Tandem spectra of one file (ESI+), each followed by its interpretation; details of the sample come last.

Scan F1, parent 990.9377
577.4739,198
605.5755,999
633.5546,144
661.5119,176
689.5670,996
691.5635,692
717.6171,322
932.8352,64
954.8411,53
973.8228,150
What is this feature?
Tentative composition C63H124NO6+. Some main peaks are unassigned, so the spectrum may be mixed. Retention time: 1826 s.

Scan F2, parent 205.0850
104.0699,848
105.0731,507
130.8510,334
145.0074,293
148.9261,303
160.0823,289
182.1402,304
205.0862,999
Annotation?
Tentative composition C12H13O3+. A better scan would help confirm this. Retention time: 1834 s.

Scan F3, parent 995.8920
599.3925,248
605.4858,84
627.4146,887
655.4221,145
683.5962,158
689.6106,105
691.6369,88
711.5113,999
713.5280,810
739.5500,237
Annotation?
Tentative composition C63H120NaO6+. This ion alone may not settle the call. Retention time: 1820 s.

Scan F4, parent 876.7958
575.5007,60 = C37H67O4+
577.4830,999 = C36H65O5+
578.4855,20
579.5115,76
602.6304,29
603.5467,582
859.7079,133
Annotation?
Tentative composition C55H106NO6+. Retention time: 1779 s.

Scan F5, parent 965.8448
597.4866,94 = C37H66NaO4+
625.5470,231
626.5510,43
661.6503,29 = C44H85O3+
681.5911,74
683.6165,264 = C42H83O6+
684.6070,50 = C45H80O4+•
685.6122,99
709.6065,87 = C45H82NaO4+
965.8566,999 = C61H114NaO6+ precursor
Annotation?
Tentative composition C61H114NaO6+. Retention time: 1759 s.

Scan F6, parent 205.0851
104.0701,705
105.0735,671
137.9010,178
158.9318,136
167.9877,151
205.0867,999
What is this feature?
Tentative composition C12H13O3+. A better scan would help confirm this. Retention time: 1943 s.

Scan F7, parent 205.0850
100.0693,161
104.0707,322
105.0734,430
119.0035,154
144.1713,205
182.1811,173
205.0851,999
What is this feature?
Tentative composition C12H13O3+. A better scan would help confirm this. Retention time: 1873 s.

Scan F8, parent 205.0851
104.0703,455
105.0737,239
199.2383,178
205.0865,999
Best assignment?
Tentative composition C12H13O3+. A better scan would help confirm this. Retention time: 1982 s.

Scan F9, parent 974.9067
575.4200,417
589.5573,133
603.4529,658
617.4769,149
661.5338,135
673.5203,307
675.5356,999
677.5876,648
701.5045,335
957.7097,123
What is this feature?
Tentative composition C62H120NO6+. Some main peaks are unassigned, so the spectrum may be mixed. Retention time: 1775 s.

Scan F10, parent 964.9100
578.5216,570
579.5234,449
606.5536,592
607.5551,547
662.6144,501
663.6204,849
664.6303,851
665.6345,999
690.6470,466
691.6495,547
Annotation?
Ion formula C61H120NO6+; adduct and structure open. What was isolated is the M+2 isotope of that ion. Retention time: 1786 s.

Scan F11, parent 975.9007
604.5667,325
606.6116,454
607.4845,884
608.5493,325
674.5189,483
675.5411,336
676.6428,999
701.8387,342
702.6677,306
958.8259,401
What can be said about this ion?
Tentative composition C61H119N2O6+. This ion alone may not settle the call. Retention time: 1761 s.

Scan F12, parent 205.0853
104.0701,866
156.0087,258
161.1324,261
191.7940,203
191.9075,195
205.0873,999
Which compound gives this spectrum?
Unknown. Retention time: 1903 s.

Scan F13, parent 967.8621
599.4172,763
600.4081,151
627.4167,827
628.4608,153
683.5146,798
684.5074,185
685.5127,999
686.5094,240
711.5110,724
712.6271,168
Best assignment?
Ion formula C61H116NaO6+; adduct and structure open. A better scan would help confirm this. Retention time: 1788 s.

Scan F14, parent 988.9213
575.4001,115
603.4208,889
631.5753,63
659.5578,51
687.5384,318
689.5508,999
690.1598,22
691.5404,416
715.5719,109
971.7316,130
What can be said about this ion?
Tentative composition C63H122NO6+. Some main peaks are unassigned, so the spectrum may be mixed. Retention time: 1790 s.

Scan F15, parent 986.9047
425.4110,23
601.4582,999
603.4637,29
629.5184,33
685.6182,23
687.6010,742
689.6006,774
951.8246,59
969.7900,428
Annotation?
Tentative composition C63H120NO6+. Some main peaks are unassigned, so the spectrum may be mixed. Retention time: 1758 s.

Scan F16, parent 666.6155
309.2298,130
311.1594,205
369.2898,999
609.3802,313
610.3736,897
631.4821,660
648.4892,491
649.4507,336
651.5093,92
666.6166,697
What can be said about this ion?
Tentative composition C45H80NO2+. A better scan would help confirm this. Some main peaks are unassigned, so the spectrum may be mixed. Retention time: 1748 s.

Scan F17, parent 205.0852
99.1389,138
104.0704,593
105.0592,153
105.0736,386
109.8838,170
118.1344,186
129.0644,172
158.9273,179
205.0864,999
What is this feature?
Unknown. Retention time: 2041 s.

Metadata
Sample origin: Homo sapiens
Acquired on: LTQ Velos ETD
Sample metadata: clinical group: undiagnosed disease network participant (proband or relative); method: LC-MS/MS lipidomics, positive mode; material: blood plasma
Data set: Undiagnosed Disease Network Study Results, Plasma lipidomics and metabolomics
